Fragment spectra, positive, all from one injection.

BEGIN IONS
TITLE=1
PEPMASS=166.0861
93.068 52 C7H9+
102.050 102
103.055 999 C8H7+
104.058 76
107.052 49
118.066 111 C8H8N+
119.073 34
120.081 826 C8H10N+
121.084 137
END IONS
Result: Tentatively Phenylalanine, NC(Cc1ccccc1)C(=O)O (C9H11NO2, [M+H]+). (p = 0.66). Retention 1.4 min.
Structure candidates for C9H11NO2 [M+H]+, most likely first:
Phenylalanine, NC(Cc1ccccc1)C(=O)O 0.66
none of these 0.34

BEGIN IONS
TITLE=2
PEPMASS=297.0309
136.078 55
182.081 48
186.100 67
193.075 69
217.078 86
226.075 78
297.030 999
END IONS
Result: Tentative composition C13H10N2NaO3S+. A better scan would help confirm this. Retention 3.3 min.

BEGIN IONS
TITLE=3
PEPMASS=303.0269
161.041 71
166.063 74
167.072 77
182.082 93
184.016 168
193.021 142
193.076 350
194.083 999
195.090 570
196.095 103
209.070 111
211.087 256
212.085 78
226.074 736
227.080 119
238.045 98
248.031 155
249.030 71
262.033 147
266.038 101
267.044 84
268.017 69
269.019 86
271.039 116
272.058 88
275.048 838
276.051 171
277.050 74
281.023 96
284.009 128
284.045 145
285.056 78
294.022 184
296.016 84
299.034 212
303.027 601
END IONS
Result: Probably not a sample metabolite as such: calcium adduct ion, CaC10H12N2O5Na+. (p = 0.53). Retention 3.3 min.

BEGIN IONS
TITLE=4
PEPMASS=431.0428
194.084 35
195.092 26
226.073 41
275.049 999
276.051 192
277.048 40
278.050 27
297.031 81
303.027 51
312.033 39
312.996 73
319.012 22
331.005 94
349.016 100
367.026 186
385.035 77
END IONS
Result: Neutral losses: CH2O2 + H2O to 367.026. Ranked ion formulas (unconfirmed): C17H17Cl2N2O7+ (score 0.18, explains 100%); C16H20BrN2O7+ (score 0.12, explains 100%); C12H19N2O11S2+ (score 0.09, explains 100%). Retention 3.3 min.

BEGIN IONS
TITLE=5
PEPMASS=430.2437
99.046 79 C5H7O2+
115.039 190 C5H7O3+
123.117 108 C9H15+
159.066 337 C7H11O4+
176.092 106 C7H14NO4+
216.124 999 C10H18NO4+
217.126 66
218.135 53
242.137 55 C12H20NO4+
430.243 140 C21H36NO8+ precursor
END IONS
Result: Likely COC(=O)CCC(=O)OCCN1C(C)(C)CC(OC(=O)CCC(=O)OC)CC1(C)C (C21H35NO8, [M+H]+). Likely class: Carboxylic acids and derivatives. (p = 0.78). Retention 4.3 min.
Structure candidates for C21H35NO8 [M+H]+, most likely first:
COC(=O)CCC(=O)OCCN1C(C)(C)CC(OC(=O)CCC(=O)OC)CC1(C)C 0.78
none of these 0.22

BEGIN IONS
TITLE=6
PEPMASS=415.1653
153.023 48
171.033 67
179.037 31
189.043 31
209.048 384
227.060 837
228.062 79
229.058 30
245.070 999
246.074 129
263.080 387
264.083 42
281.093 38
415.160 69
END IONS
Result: Ranked ion formulas (unconfirmed): C17H27N4O6S+ (score 0.09, explains 100%). Retention 4.5 min.

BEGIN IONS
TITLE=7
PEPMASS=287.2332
127.112 157 C8H15O+
128.115 40
184.170 999 C11H22NO+
185.174 222
END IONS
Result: Likely carboxymethyl-dimethyl-[3-(octanoylamino)propyl]azanium, CCCCCCCC(=O)NCCC[N+](C)(C)CC(=O)[O-] (C15H30N2O3, [M+H]+). (p = 0.82). Retention 4.6 min.
Structure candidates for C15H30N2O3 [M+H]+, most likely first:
carboxymethyl-dimethyl-[3-(octanoylamino)propyl]azanium, CCCCCCCC(=O)NCCC[N+](C)(C)CC(=O)[O-] 0.82
none of these 0.18

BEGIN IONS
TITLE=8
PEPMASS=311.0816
92.049 61 C6H6N+
108.044 426 C6H6NO+
109.048 30
125.055 20
126.070 34
127.050 49 C5H7N2O2+
141.055 67 C7H9O3+
154.060 163 C6H8N3O2+
155.068 71
156.011 316 C6H6NO2S+
156.077 999 C6H10N3O2+
157.013 41
157.054 23
157.079 110
173.058 106
174.902 34
218.024 196 C6H8N3O4S+
230.081 51
245.103 180 C12H13N4O2+
311.080 196 C12H15N4O4S+ precursor
END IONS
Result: Likely Sulfadimethoxine, COc1cc(NS(=O)(=O)c2ccc(N)cc2)nc(OC)n1 (C12H14N4O4S, [M+H]+). Likely class: Benzene and substituted derivatives. (p = 0.78). Retention 4.9 min.
Structure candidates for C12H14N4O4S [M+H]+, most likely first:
Sulfadimethoxine, COc1cc(NS(=O)(=O)c2ccc(N)cc2)nc(OC)n1 0.78
sulphamoprine, COc1cc(OC)nc(NS(=O)(=O)c2ccc(N)cc2)n1 0.09
Sulfadoxine, COc1ncnc(NS(=O)(=O)c2ccc(N)cc2)c1OC 0.05
none of these 0.08

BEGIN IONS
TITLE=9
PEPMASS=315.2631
137.130 57
155.142 100 C10H19O+
156.148 33
212.201 999 C13H26NO+
213.205 164
END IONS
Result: Tentatively 2-[3-(decanoylamino)propyl-dimethylazaniumyl]acetate, CCCCCCCCCC(=O)NCCC[N+](C)(C)CC(=O)[O-] (C17H34N2O3, [M+H]+). (p = 0.54). Retention 5.5 min.
Structure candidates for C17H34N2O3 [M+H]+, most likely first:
2-[3-(decanoylamino)propyl-dimethylazaniumyl]acetate, CCCCCCCCCC(=O)NCCC[N+](C)(C)CC(=O)[O-] 0.54
none of these 0.46

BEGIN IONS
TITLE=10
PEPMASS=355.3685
296.295 999 C19H38NO+
297.299 224
298.300 43
END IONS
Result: Tentatively 3-(hexadecanoylamino)propyl-trimethylazanium, CCCCCCCCCCCCCCCC(=O)NCCC[N+](C)(C)C or a related isomer (C22H47N2O, [M]+). Likely class: Fatty Acyls. (p = 0.50). Retention 7.9 min.
Structure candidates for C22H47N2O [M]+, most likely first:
3-(hexadecanoylamino)propyl-trimethylazanium, CCCCCCCCCCCCCCCC(=O)NCCC[N+](C)(C)C 0.50
none of these 0.50

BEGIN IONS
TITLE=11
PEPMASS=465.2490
365.139 25
383.160 32
385.293 999 C20H42NaO5+
386.295 288
387.296 50
401.163 46
419.174 103
437.187 26
END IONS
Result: Tentatively CCCCCCCCCCCCOCCOCCOCCOCCOS(=O)(=O)O or a related isomer (C20H42O8S, [M+Na]+). (p = 0.66). Retention 8.0 min.
Structure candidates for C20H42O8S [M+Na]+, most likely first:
CCCCCCCCCCCCOCCOCCOCCOCCOS(=O)(=O)O 0.66
none of these 0.34

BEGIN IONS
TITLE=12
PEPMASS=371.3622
187.114 48
283.265 235 C18H35O2+
310.311 999 C20H40NO+
311.314 143
354.337 146 C22H44NO2+
END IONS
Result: Ion C22H47N2O2+, likely [M+H]+ of C22H46N2O2; structure open. (p = 0.99). Retention 8.4 min.
Structure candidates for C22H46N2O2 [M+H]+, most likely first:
N-[2-(2-hydroxyethylamino)ethyl]octadecanamide, CCCCCCCCCCCCCCCCCC(=O)NCCNCCO 0.30
N-(2-aminoethyl)-N-(2-hydroxyethyl)octadecanamide, CCCCCCCCCCCCCCCCCC(=O)N(CCN)CCO 0.03
none of these 0.67

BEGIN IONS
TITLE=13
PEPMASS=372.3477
283.264 999 C18H35O2+
284.266 178
310.309 223 C20H40NO+
311.313 57
313.272 28
372.345 100 C22H46NO3+ precursor
END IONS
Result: Ion C22H46NO3+, likely [M+H]+ of C22H45NO3; structure open. (p = 0.82). Retention 8.4 min.
Structure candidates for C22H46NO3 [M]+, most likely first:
2-hexadecanoyloxyethyl-(2-hydroxyethyl)-dimethylazanium, CCCCCCCCCCCCCCCC(=O)OCC[N+](C)(C)CCO 0.11
none of these 0.89

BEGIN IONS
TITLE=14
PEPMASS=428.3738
309.279 999 C20H37O2+
310.283 177
428.372 100 C25H50NO4+ precursor
END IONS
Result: Tentatively CCCCCCCCC=CCCCCCCCC(=O)OCC[N+](C)(CCO)CCO or a related isomer (C25H50NO4, [M]+). (p = 0.59). Retention 8.4 min.
Structure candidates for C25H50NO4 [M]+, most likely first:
CCCCCCCCC=CCCCCCCCC(=O)OCC[N+](C)(CCO)CCO 0.59
none of these 0.41

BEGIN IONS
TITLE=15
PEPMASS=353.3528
296.295 17 C19H38NO+
309.328 58 C20H41N2+
353.352 999 C22H45N2O+ precursor
END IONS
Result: The ion is C22H45N2O+. A better scan would help confirm this. (p = 0.96). Retention 8.6 min.

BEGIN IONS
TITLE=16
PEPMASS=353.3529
216.231 27 C13H30NO+
309.324 50 C20H41N2+
353.353 999 C22H45N2O+ precursor
END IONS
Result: Tentative composition C22H45N2O+. (p = 0.79). Retention 8.6 min.

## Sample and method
Source given for the study: Homo sapiens
Instrument: maXis
Health: no asthma
Material: child mattress dust
Title: Mattress Dust
